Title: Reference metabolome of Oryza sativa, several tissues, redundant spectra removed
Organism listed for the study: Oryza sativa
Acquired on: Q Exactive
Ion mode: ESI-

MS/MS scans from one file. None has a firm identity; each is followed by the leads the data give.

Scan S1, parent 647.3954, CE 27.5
>30% at m/z 647.3958 [C40H55O7- precursor].
5-30% at m/z 357.2074 [C22H29O4-] 629.3796.
<5% at m/z 59.0137 [C2H3O2-] 285.0030 303.1947 355.1930 [C22H27O4-] 617.3445 619.3652 [C38H51O7- (loss of C2H4)].
ID: Ion formula probably C40H55O7-.

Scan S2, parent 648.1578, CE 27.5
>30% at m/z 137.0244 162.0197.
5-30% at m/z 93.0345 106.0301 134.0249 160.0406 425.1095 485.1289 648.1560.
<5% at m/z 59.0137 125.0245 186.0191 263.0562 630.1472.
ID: Ranked ion formulas (unconfirmed): C29H30NO16- 0.82; C40H27NO6P- 0.15. The first would be C29H31NO16 as [M-H]-. Assuming C29H30NO16-: fragment formulas: 485.1289 C21H25O13-, 425.1095 C19H21O11-, 160.0406 C9H6NO2-, 137.0244 C7H5O3-, 134.0249 C7H4NO2-, 106.0301 C6H4NO-, 93.0345 C6H5O-. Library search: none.

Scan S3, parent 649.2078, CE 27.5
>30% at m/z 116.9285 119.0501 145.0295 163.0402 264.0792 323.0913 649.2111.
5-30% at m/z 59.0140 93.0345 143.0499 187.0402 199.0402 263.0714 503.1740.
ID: Ranked ion formulas (unconfirmed): C38H33O10- 0.61. The first would be C38H34O10 as [M-H]-. Assuming C38H33O10-: peaks explained: 323.0913 C19H15O5-, 263.0714 C17H11O3-, 199.0402 C12H7O3-, 187.0402 C11H7O3-, 163.0402 C9H7O3-, 145.0295 C9H5O2-, 143.0499 C10H7O-, 119.0501 C8H7O-, 93.0345 C6H5O-, 59.0140 C2H3O2-. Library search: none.

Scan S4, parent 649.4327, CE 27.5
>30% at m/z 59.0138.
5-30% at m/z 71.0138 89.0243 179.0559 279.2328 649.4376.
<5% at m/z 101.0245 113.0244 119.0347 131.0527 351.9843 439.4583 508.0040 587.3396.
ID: Ranked ion formulas (unconfirmed): C37H61O9- 0.72. The first would be C37H62O9 as [M-H]-. Assuming C37H61O9-: main product ions: 279.2328 C18H31O2-, 179.0559 C6H11O6-, 89.0243 C3H5O3-, 71.0138 C3H3O2-, 59.0138 C2H3O2-. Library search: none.

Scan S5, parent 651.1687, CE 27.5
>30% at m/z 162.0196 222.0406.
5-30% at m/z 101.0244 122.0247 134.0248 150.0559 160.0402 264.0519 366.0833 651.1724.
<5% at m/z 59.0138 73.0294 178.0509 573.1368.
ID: Fragments with one fitting formula: 101.0244 C4H5O3-. Ranked ion formulas (unconfirmed): C28H31N2O16- 0.34. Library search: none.

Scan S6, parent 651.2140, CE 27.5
>30% at m/z 165.0554 [C9H9O3-] 207.0661 [C11H11O4-] 489.1612 [C21H29O13- (loss of C6H10O5)] 651.2201 [C27H39O18- precursor].
5-30% at m/z 59.0137 [C2H3O2-] 71.0137 [C3H3O2-] 87.0085 [C3H3O3-] 89.0242 [C3H5O3-] 101.0243 [C4H5O3-] 113.0242 [C5H5O3-] 119.0349 [C4H7O4-] 162.0194 179.0713 [C10H11O3-] 341.1080 [C12H21O11-].
ID: Likely formula C27H40O18 ([M-H]-, ion C27H39O18-).

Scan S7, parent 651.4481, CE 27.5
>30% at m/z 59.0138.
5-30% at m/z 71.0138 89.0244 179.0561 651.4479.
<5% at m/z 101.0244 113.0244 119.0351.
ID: Ranked ion formulas (unconfirmed): C37H63O9- 0.84. The first would be C37H64O9 as [M-H]-. Assuming C37H63O9-: main product ions: 179.0561 C6H11O6-, 89.0244 C3H5O3-, 71.0138 C3H3O2-, 59.0138 C2H3O2-. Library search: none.

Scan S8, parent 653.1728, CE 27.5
>30% at m/z 329.0304 [C16H9O8-] 330.0382 [C16H10O8-•] 344.0535 [C17H12O8-•] 345.0616 [C17H13O8-] 653.1723 [C29H33O17- precursor].
5-30% at m/z 273.0406 [C14H9O6-] 301.0352 [C15H9O7-] 315.0150.
<5% at m/z 242.0224 271.0248 287.0202 302.0417 316.0589 317.0681.
ID: [M-H]- of C29H34O17; a weak lead is COc1cc(-c2oc3cc(O)cc(O)c3c(=O)c2OC2OC(COC3OC(C)C(O)C(O)C3O)C(O)C(O)C2O)cc(OC)c1O or something close to it.
Possible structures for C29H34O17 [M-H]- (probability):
- 28% COc1cc(-c2oc3cc(O)cc(O)c3c(=O)c2OC2OC(COC3OC(C)C(O)C(O)C3O)C(O)C(O)C2O)cc(OC)c1O
- 72% something else

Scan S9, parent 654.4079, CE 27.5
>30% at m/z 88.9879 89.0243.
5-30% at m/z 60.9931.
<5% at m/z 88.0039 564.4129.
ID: Fragments with one fitting formula: 89.0243 C3H5O3-. Commonly read as 89.0243 (lactate), though other structures fit. No formula scored well. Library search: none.

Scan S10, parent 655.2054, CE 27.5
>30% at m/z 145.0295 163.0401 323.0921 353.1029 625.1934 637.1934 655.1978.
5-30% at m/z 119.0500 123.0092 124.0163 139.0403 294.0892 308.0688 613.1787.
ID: Ranked ion formulas (unconfirmed): C33H35O14- 0.68. The first would be C33H36O14 as [M-H]-. Assuming C33H35O14-: fragments: 637.1934 C33H33O13-, 625.1934 C32H33O13-, 353.1029 C20H17O6-, 323.0921 C19H15O5-, 163.0401 C9H7O3-, 145.0295 C9H5O2-, 139.0403 C7H7O3-, 119.0500 C8H7O-. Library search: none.

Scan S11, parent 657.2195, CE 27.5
>30% at m/z 93.0344 [C6H5O-] 137.0244 [C7H5O3-].
<5% at m/z 657.2167 [C33H37O14- precursor].
ID: Ion formula probably C33H37O14-.

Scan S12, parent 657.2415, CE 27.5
>30% at m/z 181.0509 [C9H9O4-] 342.1110 [C19H18O6-•] 357.1348 [C20H21O6-] 405.1561 [C21H25O8-] 435.1660 [C22H27O9-].
5-30% at m/z 166.0273 [C8H6O4-•] 190.0644 208.0745 223.0976 [C12H15O4-] 327.0877 [C18H15O6-] 375.1441 [C20H23O7-] 417.1580 567.2106 [C27H35O13- (loss of C3H6O3)].
<5% at m/z 59.0138 [C2H3O2-].
ID: Likely formula C28H38O14 ([M+CH3COO]-, ion C30H41O16-).
Possible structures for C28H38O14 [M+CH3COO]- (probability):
- 8% COc1cc(C2OC(c3cc(OC)c(OC4OC(CO)C(O)C(O)C4O)c(OC)c3)C(CO)C2CO)cc(OC)c1O
- 8% COc1cc(C2OCC(C(O)c3cc(OC)c(OC4OC(CO)C(O)C(O)C4O)c(OC)c3)C2CO)cc(OC)c1O (in silico)
- 84% something else

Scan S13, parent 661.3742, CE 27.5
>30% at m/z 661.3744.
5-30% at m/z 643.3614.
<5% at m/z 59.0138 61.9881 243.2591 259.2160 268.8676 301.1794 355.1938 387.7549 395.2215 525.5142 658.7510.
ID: Ion formula probably C40H53O8-.

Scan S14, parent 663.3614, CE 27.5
>30% at m/z 59.0138 [C2H3O2-] 279.2328 [C18H31O2-] 341.1088 [C12H21O11-] 603.3394 [C30H51O12- (loss of C2H4O2)].
5-30% at m/z 71.0138 [C3H3O2-] 87.0086 [C3H3O3-] 89.0245 [C3H5O3-] 101.0244 [C4H5O3-] 113.0244 [C5H5O3-] 119.0348 [C4H7O4-] 255.2336 [C16H31O2-] 293.2495 [C19H33O2-] 323.0984 [C12H19O10-].
<5% at m/z 83.0139 [C4H3O2-].
ID: [M+CH3COO]- of C30H52O12; a weak lead is CCCCCC=CCC=CCCCCCCCC(=O)OCC1OC(OC2OC(CO)C(O)C(O)C2O)C(O)C(O)C1O or something close to it.
Possible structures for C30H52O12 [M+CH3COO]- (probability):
- 20% CCCCCC=CCC=CCCCCCCCC(=O)OCC1OC(OC2(CO)OC(CO)C(O)C2O)C(O)C(O)C1O
- 8% CCCCCC=CCC=CCCCCCCCC(=O)OCC1OC(OC2OC(CO)C(O)C(O)C2O)C(O)C(O)C1O
- 5% CCCCCC=CCC=CCCCCCCCC(=O)OCC1OC(CO)(OC2OC(CO)C(O)C(O)C2O)C(O)C1O
- 4% CCCCCC=CCC=CCCCCCCCC(=O)OCC1(OC2OC(CO)C(O)C(O)C2O)OC(CO)C(O)C1O
- 63% something else

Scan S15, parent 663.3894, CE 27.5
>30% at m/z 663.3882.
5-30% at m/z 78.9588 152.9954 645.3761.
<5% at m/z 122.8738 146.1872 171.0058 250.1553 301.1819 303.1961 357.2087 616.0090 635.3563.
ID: Ranked ion formulas (unconfirmed): C33H60O11P- 0.27. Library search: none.

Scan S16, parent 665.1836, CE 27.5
>30% at m/z 162.0195 528.1354.
5-30% at m/z 92.0504 [C6H6N-] 134.0247 136.0403 160.0405 161.0116 204.0300.
<5% at m/z 59.0138 [C2H3O2-] 71.0138 101.0244 106.0297 [C6H4NO-] 116.9278 222.0410.
ID: Ion formula probably C34H27ClFN8O4-.
Possible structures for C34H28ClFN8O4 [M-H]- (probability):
- 32% CN(C)c1ccc(-c2cccc3c2CCN(C(=O)C=Cc2c(-n4cnnn4)ccc(Cl)c2F)C3C(=O)Nc2ccc(C(=O)O)cc2)cn1
- 68% something else

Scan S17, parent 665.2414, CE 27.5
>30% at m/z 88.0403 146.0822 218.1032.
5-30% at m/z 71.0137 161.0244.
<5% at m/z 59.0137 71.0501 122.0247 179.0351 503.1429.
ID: Fragments with one fitting formula: 146.0822 C6H12NO3-, 88.0403 C3H6NO2-, 71.0137 C3H3O2-. Ranked ion formulas (unconfirmed): C27H41N2O17- 0.30. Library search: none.

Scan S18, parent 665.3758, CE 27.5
>30% at m/z 281.2486 [C18H33O2-] 295.2639 [C19H35O2-] 605.3546 [C30H53O12- (loss of C2H4O2)].
5-30% at m/z 59.0138 [C2H3O2-] 71.0138 [C3H3O2-] 83.0136 [C4H3O2-] 87.0086 [C3H3O3-] 89.0243 [C3H5O3-] 101.0243 [C4H5O3-] 113.0244 [C5H5O3-] 119.0347 [C4H7O4-] 323.0986 [C12H19O10-] 323.2601 [C20H35O3-] 341.1085 [C12H21O11-].
ID: Ion formula probably C32H57O14-.
Possible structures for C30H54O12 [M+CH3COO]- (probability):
- 7% CCCCCCCCC=CCCCCCCCC(=O)OCC1OC(OC2(CO)OC(CO)C(O)C2O)C(O)C(O)C1O
- 5% CCCCCCCCC=CCCCCCCCC(=O)OCC1OC(OC2OC(CO)C(O)C(O)C2O)C(O)C(O)C1O
- 3% CCCCCCCCC=CCCCCCCCC(=O)OCC1OC(CO)(OC2OC(CO)C(O)C(O)C2O)C(O)C1O
- 3% CCCCCCCCC=CCCCCCCCC(=O)OCC1(OC2OC(CO)C(O)C(O)C2O)OC(CO)C(O)C1O
- 82% something else

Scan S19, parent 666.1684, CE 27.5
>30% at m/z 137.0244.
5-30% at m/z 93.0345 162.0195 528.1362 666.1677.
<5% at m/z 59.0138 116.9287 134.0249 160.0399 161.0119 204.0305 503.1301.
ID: Ranked ion formulas (unconfirmed): C29H32NO17- 0.69. The first would be C29H33NO17 as [M-H]-. Assuming C29H32NO17-: fragments: 528.1362 C22H26NO14-, 137.0244 C7H5O3-, 93.0345 C6H5O-. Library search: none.

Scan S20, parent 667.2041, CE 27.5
>30% at m/z 667.2048 [C34H35O14- precursor].
5-30% at m/z 167.0347 [C8H7O4-] 175.0401 [C10H7O3-] 295.0611 [C17H11O5-] 307.0614 [C18H11O5-] 309.0763 [C18H13O5-] 310.0851 [C18H14O5-•] 322.0844 [C19H14O5-•] 324.1012 [C19H16O5-•] 325.1097 [C19H17O5-] 337.1076 [C20H17O5-].
<5% at m/z 153.0200 [C7H5O4-] 306.0901 [C19H14O4-•] 311.0943.
ID: Ion formula probably C34H35O14-.

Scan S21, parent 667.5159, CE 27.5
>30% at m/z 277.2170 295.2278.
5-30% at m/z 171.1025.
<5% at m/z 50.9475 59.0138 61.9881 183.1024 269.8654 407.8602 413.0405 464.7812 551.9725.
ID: Ranked ion formulas (unconfirmed): C39H71O8- 0.83; C40H67N4O4- 0.09. Assuming C39H71O8-: fragment formulas: 295.2278 C18H31O3-, 277.2170 C18H29O2-, 171.1025 C9H15O3-. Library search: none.

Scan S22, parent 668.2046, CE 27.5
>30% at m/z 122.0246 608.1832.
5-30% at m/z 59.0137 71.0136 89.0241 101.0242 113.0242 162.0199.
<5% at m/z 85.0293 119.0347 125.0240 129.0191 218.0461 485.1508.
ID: Precursor loses C2H4O2 to 608.1832. Ranked ion formulas (unconfirmed): C26H38NO19- 0.83; C37H35NO9P- 0.09. Assuming C26H38NO19-: fragment formulas: 608.1832 C24H34NO17-, 485.1508 C18H29O15-, 122.0246 C6H4NO2-, 113.0242 C5H5O3-, 101.0242 C4H5O3-, 89.0241 C3H5O3-, 71.0136 C3H3O2-, 59.0137 C2H3O2-. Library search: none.

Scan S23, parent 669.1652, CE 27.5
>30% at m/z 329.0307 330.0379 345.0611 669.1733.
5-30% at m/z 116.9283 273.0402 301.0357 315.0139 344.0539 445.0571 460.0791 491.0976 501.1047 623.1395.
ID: Precursor loses C12H20O10 to 345.0611. No formula scored well. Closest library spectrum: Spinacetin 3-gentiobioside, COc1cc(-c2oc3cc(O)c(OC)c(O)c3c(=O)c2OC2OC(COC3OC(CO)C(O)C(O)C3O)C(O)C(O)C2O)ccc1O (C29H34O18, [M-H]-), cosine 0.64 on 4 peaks; too weak to name it. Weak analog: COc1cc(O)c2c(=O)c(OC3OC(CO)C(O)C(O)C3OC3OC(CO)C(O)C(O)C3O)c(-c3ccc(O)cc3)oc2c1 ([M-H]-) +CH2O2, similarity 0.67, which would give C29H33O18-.

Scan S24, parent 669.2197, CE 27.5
>30% at m/z 151.0401 [C8H7O3-] 167.0349 [C8H7O4-] 311.0773 [C14H15O8-] 669.2192 [C34H37O14- precursor].
5-30% at m/z 116.9285 123.0453 [C7H7O2-] 136.0166 [C7H4O3-•] 152.0115 [C7H4O4-•] 191.0712 [C11H11O3-] 296.0539 [C13H12O8-•] 312.0996 [C18H16O5-•] 327.1245 [C19H19O5-].
<5% at m/z 151.0037 153.0193 [C7H5O4-].
ID: [M-H]- of C34H38O14; a weak lead is COc1cc(C(=O)OCC2OC(Oc3ccc(C4OCC5C(c6ccc(O)c(OC)c6)OCC45)cc3OC)C(O)C(O)C2O)ccc1O or something close to it.
Possible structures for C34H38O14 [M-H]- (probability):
- 66% COc1cc(C(=O)OCC2OC(Oc3ccc(C4OCC5C(c6ccc(O)c(OC)c6)OCC45)cc3OC)C(O)C(O)C2O)ccc1O
- 34% something else

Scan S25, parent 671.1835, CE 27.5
>30% at m/z 161.0244 [C9H5O3-] 671.1836 [C29H35O18- precursor].
5-30% at m/z 133.0295 [C8H5O2-].
<5% at m/z 59.0138 [C2H3O2-] 116.9286 135.0452 179.0348 341.1085 383.1230 629.1741.
ID: Likely formula C29H36O18 ([M-H]-, ion C29H35O18-). Class: Carboxylic acids and derivatives.

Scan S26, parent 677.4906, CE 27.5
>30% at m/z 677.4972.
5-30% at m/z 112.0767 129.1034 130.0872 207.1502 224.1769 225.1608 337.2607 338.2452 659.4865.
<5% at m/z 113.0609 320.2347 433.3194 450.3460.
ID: Fragments with one fitting formula: 130.0872 C6H12NO2-, 129.1034 C6H13N2O-, 113.0609 C6H9O2-, 112.0767 C6H10NO-. No formula scored well. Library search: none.

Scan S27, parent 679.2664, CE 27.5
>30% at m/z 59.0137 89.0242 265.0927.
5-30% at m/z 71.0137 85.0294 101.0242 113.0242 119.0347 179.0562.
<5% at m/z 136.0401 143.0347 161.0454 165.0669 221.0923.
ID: Fragments with one fitting formula: 113.0242 C5H5O3-, 101.0242 C4H5O3-, 89.0242 C3H5O3-, 85.0294 C4H5O2-, 71.0137 C3H3O2-, 59.0137 C2H3O2-. Commonly read as 113.0242 (hexuronic acid or hexose fragment), 89.0242 (lactate), though other structures fit. Ranked ion formulas (unconfirmed): C27H43N4O16- 0.22. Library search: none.

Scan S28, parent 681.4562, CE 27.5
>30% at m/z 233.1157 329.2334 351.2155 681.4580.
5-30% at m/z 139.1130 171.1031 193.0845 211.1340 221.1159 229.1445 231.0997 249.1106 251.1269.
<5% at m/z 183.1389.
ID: Fragments with one fitting formula: 171.1031 C9H15O3-, 139.1130 C9H15O-. No formula scored well. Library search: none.

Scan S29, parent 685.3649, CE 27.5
>30% at m/z 227.2016 [C14H27O2-] 279.2329 [C18H31O2-] 397.1351 [C15H25O12-] 625.3462 [C29H53O14- (loss of C2H4O2)].
5-30% at m/z 59.0139 [C2H3O2-] 71.0139 [C3H3O2-] 87.0087 [C3H3O3-] 89.0244 [C3H5O3-] 101.0246 [C4H5O3-] 113.0245 [C5H5O3-] 125.0246 [C6H5O3-] 143.0352 [C6H7O4-] 255.2327 [C16H31O2-] 415.1452 [C15H27O13-].
ID: Ion formula probably C31H57O16-.
